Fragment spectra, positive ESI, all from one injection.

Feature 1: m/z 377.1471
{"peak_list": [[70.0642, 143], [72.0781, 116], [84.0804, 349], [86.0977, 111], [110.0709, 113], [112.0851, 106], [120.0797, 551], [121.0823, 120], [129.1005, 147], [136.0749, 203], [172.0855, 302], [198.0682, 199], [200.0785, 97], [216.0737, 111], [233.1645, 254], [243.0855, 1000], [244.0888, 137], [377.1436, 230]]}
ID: [M+H]+ of C17H20N4O6; best candidate, uncertain: Riboflavin, Cc1cc2nc3c(=O)[nH]c(=O)nc-3n(CC(O)C(O)C(O)CO)c2cc1C. Class: Pteridines and derivatives. RT = 171 s.
Fragment ions: 70.0642 C4H8N+; 84.0804 C5H10N+; 110.0709 C5H8N3+; 112.0851 C5H10N3+; 120.0797 C8H10N+; 129.1005 C6H13N2O+; 136.0749 C8H10NO+; 172.0855 C10H10N3+; 216.0737 C11H10N3O2+; 233.1645 C14H21N2O+; 377.1436 C17H21N4O6+ precursor
Ranked candidates for C17H20N4O6 [M+H]+: Riboflavin, Cc1cc2nc3c(=O)[nH]c(=O)nc-3n(CC(O)C(O)C(O)CO)c2cc1C (58%); Cc1ccc2c(nc3c(=O)[nH]c(=O)nc-3n2CC(O)C(O)C(O)CO)c1C (14%); Cc1ccc2nc3c(=O)[nH]c(=O)nc-3n(CC(O)C(O)C(O)CO)c2c1C (4%); something else (24%)

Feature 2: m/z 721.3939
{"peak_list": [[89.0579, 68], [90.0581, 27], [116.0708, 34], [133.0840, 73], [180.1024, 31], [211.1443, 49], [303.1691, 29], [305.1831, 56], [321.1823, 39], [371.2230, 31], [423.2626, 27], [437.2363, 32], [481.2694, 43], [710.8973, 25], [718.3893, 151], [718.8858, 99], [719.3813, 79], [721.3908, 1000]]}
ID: Small ions: 116.0708 C5H10NO2+, 89.0579 C4H9O2+. Formula: undetermined. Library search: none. RT = 237 s

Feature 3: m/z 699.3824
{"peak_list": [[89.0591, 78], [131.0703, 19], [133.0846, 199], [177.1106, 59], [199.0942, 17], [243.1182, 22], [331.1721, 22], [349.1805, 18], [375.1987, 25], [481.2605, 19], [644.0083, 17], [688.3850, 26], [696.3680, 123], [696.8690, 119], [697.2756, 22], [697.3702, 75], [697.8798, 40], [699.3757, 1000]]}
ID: Small ions: 89.0591 C4H9O2+. Formula: undetermined. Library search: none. RT = 239 s

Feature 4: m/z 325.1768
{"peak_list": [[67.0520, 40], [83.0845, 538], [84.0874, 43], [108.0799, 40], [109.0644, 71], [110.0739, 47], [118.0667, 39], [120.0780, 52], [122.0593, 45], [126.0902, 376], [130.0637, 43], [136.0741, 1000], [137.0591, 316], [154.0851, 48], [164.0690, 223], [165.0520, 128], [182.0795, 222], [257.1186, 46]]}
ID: Tentative composition C16H25N2O5+. The call may need more than this one scan. RT = 195 s.
Fragment ions: 83.0845 C6H11+; 108.0799 C7H10N+; 109.0644 C7H9O+; 122.0593 C7H8NO+; 126.0902 C7H12NO+; 130.0637 C9H8N+; 136.0741 C8H10NO+; 137.0591 C8H9O2+; 154.0851 C8H12NO2+; 164.0690 C9H10NO2+; 165.0520 C9H9O3+; 182.0795 C9H12NO3+

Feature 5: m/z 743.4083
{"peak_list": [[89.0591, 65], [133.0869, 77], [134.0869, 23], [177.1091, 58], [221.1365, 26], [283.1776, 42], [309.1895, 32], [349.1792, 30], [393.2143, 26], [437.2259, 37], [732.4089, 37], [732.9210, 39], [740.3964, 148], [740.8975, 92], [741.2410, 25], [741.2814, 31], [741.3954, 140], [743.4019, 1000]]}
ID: Small ions: 89.0591 C4H9O2+. Formula: undetermined. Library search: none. RT = 239 s

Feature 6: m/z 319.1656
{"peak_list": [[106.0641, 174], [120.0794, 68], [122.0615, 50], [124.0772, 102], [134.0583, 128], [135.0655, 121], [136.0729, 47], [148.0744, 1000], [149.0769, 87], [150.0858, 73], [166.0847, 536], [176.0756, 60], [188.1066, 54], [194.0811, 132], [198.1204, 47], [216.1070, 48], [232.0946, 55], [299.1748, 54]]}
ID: Ion C17H23N2O4+, likely [M+H]+ of C17H22N2O4; structure open. RT = 230 s.
Fragment ions: 106.0641 C7H8N+; 120.0794 C8H10N+; 134.0583 C8H8NO+; 148.0744 C9H10NO+; 166.0847 C9H12NO2+; 188.1066 C12H14NO+; 194.0811 C10H12NO3+; 232.0946 C13H14NO3+ loss of C4H9NO

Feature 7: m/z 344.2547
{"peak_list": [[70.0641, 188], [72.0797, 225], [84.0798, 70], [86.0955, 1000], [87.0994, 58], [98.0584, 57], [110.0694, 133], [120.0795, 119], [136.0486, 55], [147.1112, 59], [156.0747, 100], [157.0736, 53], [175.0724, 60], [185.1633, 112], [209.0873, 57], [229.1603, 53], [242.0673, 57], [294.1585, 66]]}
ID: Tentative composition C17H34N3O4+. RT = 188 s.
Fragment ions: 70.0641 C4H8N+; 72.0797 C4H10N+; 84.0798 C5H10N+; 86.0955 C5H12N+; 98.0584 C5H8NO+; 110.0694 C5H8N3+; 120.0795 C8H10N+; 136.0486 C6H6N3O+; 147.1112 C6H15N2O2+; 156.0747 C6H10N3O2+; 157.0736 C10H9N2+; 185.1633 C10H21N2O+
Ranked candidates for C17H33N3O4 [M+H]+: Leu-Val-Ile, CCC(C)C(NC(=O)C(NC(=O)C(N)CC(C)C)C(C)C)C(=O)O (5%); Leu-Ile-Val, CCC(C)C(NC(=O)C(N)CC(C)C)C(=O)NC(C(=O)O)C(C)C (4%); Ile-Val-Leu, CCC(C)C(N)C(=O)NC(C(=O)NC(CC(C)C)C(=O)O)C(C)C (3%); Val-Ile-Leu, CCC(C)C(NC(=O)C(N)C(C)C)C(=O)NC(CC(C)C)C(=O)O (3%); something else (85%)

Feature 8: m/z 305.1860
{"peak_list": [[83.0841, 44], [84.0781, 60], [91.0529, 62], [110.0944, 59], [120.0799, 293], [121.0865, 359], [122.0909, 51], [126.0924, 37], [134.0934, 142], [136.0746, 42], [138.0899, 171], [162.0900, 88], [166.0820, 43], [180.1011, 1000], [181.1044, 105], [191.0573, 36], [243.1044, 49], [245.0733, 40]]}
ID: Ion formula C17H25N2O3+; adduct and structure open. This scan alone may not settle the call. RT = 213 s.
Fragment ions: 83.0841 C6H11+; 91.0529 C7H7+; 110.0944 C7H12N+; 120.0799 C8H10N+; 136.0746 C8H10NO+; 138.0899 C8H12NO+; 162.0900 C10H12NO+; 180.1011 C10H14NO2+

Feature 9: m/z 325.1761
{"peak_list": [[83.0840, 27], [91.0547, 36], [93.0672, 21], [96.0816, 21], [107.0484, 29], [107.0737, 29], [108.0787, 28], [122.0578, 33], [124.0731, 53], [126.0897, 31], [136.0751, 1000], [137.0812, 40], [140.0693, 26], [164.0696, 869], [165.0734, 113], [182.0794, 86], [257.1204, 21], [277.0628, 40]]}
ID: Tentative composition C16H25N2O5+. The call may need more than this one scan. RT = 191 s.
Fragment ions: 136.0751 C8H10NO+; 164.0696 C9H10NO2+; 182.0794 C9H12NO3+

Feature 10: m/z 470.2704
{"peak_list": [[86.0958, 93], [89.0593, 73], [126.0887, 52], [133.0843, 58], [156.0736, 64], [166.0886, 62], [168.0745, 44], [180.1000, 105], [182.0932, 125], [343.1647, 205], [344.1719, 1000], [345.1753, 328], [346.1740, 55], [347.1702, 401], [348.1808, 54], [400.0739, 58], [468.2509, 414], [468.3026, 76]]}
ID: Small ions: 89.0593 C4H9O2+, 86.0958 C5H12N+. Formula: undetermined. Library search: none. RT = 230 s

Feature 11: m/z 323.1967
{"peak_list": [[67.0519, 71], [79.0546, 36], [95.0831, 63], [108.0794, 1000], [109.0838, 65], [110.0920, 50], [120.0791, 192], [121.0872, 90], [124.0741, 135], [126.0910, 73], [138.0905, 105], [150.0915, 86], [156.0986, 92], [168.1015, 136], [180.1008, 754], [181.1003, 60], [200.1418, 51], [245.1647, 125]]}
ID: Tentative composition C17H27N2O4+. This ion alone may not settle the call. RT = 222 s.
Fragment ions: 108.0794 C7H10N+; 120.0791 C8H10N+; 124.0741 C7H10NO+; 126.0910 C7H12NO+; 138.0905 C8H12NO+; 168.1015 C9H14NO2+; 180.1008 C10H14NO2+; 181.1003 C14H13+; 200.1418 C14H18N+; 245.1647 C15H21N2O+ loss of C2H6O3

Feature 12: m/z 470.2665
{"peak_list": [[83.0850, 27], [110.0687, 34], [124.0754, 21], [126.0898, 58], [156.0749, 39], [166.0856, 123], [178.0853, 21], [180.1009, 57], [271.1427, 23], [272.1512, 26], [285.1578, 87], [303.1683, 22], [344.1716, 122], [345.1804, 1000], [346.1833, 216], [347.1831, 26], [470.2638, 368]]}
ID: Tentative formulas, best first: C26H36N3O5+ (score 0.13, explains 94%). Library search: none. RT = 236 s

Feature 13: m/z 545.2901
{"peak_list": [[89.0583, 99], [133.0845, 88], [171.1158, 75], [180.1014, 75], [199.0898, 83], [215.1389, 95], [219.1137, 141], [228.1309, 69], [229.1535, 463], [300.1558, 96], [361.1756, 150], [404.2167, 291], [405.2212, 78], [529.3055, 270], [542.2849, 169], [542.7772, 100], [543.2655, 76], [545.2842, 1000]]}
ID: Small ions: 171.1158 C13H15+, 89.0583 C4H9O2+. Formula: undetermined. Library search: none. RT = 224 s

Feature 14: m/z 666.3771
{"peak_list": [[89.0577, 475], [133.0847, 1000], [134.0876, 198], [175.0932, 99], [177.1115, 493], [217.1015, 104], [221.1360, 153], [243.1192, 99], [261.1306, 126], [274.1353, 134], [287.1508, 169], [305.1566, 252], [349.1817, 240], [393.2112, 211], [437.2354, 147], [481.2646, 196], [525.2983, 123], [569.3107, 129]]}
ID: Small ions: 89.0577 C4H9O2+. Formula: undetermined. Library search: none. RT = 236 s

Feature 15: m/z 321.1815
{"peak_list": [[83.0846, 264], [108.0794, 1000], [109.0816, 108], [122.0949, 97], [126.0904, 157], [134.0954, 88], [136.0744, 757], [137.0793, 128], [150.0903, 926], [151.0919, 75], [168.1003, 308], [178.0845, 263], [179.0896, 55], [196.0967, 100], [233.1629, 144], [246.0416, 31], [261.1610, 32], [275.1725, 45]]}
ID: Ion C17H25N2O4+, likely [M+H]+ of C17H24N2O4; structure open. RT = 239 s.
Fragment ions: 83.0846 C6H11+; 108.0794 C7H10N+; 122.0949 C8H12N+; 126.0904 C7H12NO+; 134.0954 C9H12N+; 136.0744 C8H10NO+; 150.0903 C9H12NO+; 168.1003 C9H14NO2+; 178.0845 C10H12NO2+; 196.0967 C10H14NO3+; 233.1629 C14H21N2O+ loss of C3H4O3; 275.1725 C16H23N2O2+ loss of CH2O2

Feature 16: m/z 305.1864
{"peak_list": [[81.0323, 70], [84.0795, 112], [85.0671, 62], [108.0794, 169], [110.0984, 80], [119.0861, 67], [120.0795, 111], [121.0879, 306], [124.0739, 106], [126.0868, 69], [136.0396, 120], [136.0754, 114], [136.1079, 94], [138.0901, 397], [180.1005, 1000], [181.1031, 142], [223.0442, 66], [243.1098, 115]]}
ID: Ion formula C17H25N2O3+; adduct and structure open. This scan alone may not settle the call. RT = 215 s.
Fragment ions: 81.0323 C5H5O+; 84.0795 C5H10N+; 108.0794 C7H10N+; 120.0795 C8H10N+; 124.0739 C7H10NO+; 136.0754 C8H10NO+; 138.0901 C8H12NO+; 180.1005 C10H14NO2+; 243.1098 C14H15N2O2+ loss of C3H10O

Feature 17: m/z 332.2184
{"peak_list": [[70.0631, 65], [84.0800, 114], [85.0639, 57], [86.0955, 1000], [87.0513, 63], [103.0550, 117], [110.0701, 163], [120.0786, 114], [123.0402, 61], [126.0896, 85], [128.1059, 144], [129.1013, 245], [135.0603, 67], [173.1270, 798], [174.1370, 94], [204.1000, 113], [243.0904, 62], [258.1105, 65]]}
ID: Tentative composition C15H30N3O5+. RT = 180 s.
Fragment ions: 84.0800 C5H10N+; 85.0639 C5H9O+; 86.0955 C5H12N+; 110.0701 C5H8N3+; 120.0786 C8H10N+; 123.0402 C2H7N2O4+; 126.0896 C7H12NO+; 128.1059 C7H14NO+; 129.1013 C6H13N2O+; 173.1270 C8H17N2O2+; 204.1000 C12H14NO2+
Ranked candidates for C15H29N3O5 [M+H]+: Ser-Leu-Leu, CC(C)CC(NC(=O)C(CC(C)C)NC(=O)C(N)CO)C(=O)O (16%); Ser-Ile-Ile, CCC(C)C(NC(=O)C(NC(=O)C(N)CO)C(C)CC)C(=O)O (13%); Ile-Ser-Ile, CCC(C)C(N)C(=O)NC(CO)C(=O)NC(C(=O)O)C(C)CC (7%); Ser-Ile-Leu, CCC(C)C(NC(=O)C(N)CO)C(=O)NC(CC(C)C)C(=O)O (5%); Leu-Ile-Ser, CCC(C)C(NC(=O)C(N)CC(C)C)C(=O)NC(CO)C(=O)O (4%); something else (55%)

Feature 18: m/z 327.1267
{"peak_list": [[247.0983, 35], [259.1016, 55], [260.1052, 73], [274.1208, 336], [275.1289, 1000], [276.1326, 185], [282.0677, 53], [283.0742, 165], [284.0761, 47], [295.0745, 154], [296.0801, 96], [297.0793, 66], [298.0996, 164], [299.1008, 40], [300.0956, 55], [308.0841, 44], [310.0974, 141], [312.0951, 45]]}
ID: Ion C19H20ClN2O+, likely [M+H]+ of C19H19ClN2O; structure open. RT = 198 s

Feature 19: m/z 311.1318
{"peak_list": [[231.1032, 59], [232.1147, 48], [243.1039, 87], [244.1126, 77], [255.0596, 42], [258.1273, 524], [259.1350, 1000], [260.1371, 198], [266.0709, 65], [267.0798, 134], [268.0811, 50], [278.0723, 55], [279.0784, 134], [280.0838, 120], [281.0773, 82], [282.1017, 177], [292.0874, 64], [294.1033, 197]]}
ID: Likely Desloratadine, Clc1ccc2c(c1)CCc1cccnc1C2=C1CCNCC1 (C19H19ClN2, [M+H]+). Class: Benzazepines. RT = 202 s.
Fragment ions: 266.0709 C17H13ClN+ loss of C2H7N; 282.1017 C18H17ClN+ loss of CH3N; 294.1033 C19H17ClN+ loss of NH3
Ranked candidates for C19H19ClN2 [M+H]+: Desloratadine, Clc1ccc2c(c1)CCc1cccnc1C2=C1CCNCC1 (81%); Clc1ccc2c(c1)CCc1ccncc1C2=C1CCNCC1 (4%); something else (15%)

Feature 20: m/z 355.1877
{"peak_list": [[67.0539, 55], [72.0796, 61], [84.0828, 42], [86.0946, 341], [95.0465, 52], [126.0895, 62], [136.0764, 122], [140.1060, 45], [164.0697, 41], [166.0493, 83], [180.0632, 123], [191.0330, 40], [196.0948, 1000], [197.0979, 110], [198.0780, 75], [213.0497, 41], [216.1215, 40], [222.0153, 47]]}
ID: Tentative composition C17H27N2O6+. Class: Carboxylic acids and derivatives. RT = 209 s.
Fragment ions: 67.0539 C5H7+; 72.0796 C4H10N+; 86.0946 C5H12N+; 126.0895 C7H12NO+; 140.1060 C8H14NO+; 164.0697 C9H10NO2+; 166.0493 C8H8NO3+; 180.0632 C9H10NO3+; 196.0948 C10H14NO3+; 213.0497 C8H9N2O5+

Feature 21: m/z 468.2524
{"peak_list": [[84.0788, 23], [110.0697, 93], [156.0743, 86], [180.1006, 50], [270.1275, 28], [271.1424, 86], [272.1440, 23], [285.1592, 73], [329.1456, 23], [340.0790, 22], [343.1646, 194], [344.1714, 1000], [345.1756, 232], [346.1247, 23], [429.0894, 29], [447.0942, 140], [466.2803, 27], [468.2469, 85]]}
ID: Tentative composition C26H34N3O5+. This scan alone may not settle the call. RT = 231 s.
Fragment ions: 110.0697 C5H8N3+; 156.0743 C6H10N3O2+; 180.1006 C10H14NO2+; 271.1424 C16H19N2O2+; 468.2469 C26H34N3O5+ precursor

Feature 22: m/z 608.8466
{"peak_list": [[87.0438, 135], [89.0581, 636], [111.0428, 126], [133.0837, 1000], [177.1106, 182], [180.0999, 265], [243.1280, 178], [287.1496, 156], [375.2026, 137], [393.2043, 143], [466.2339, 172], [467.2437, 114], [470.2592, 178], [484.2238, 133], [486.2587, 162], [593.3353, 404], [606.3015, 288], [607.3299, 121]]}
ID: Small ions: 89.0581 C4H9O2+, 87.0438 C4H7O2+. Formula: undetermined. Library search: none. RT = 231 s

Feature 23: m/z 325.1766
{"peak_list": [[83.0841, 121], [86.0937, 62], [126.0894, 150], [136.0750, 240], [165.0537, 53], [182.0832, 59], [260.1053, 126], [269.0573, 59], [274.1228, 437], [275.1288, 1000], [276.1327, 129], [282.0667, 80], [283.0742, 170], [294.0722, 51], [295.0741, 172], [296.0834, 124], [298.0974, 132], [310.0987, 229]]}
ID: Tentative composition C16H25N2O5+. The call may need more than this one scan. RT = 197 s

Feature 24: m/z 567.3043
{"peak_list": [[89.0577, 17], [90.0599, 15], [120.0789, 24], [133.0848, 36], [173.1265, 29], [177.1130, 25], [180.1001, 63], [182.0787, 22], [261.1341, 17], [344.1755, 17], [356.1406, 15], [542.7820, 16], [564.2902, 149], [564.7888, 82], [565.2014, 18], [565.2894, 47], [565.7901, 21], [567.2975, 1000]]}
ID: Small ions: 89.0577 C4H9O2+. Formula: undetermined. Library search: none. RT = 224 s

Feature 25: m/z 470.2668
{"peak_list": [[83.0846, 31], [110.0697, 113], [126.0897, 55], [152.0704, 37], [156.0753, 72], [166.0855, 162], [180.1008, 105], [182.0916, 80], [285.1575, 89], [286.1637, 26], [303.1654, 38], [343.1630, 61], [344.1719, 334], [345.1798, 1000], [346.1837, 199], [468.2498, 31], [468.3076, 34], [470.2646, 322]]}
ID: Tentative formulas, best first: C26H36N3O5+ (score 0.15, explains 91%). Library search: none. RT = 234 s

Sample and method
Organism or sample type: Homo sapiens
MS platform: maXis
Preparation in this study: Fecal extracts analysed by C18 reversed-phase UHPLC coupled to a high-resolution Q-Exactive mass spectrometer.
Clinical group: Crohn's disease
Material: feces
Title: IBD Severity Part 2 Human Samples
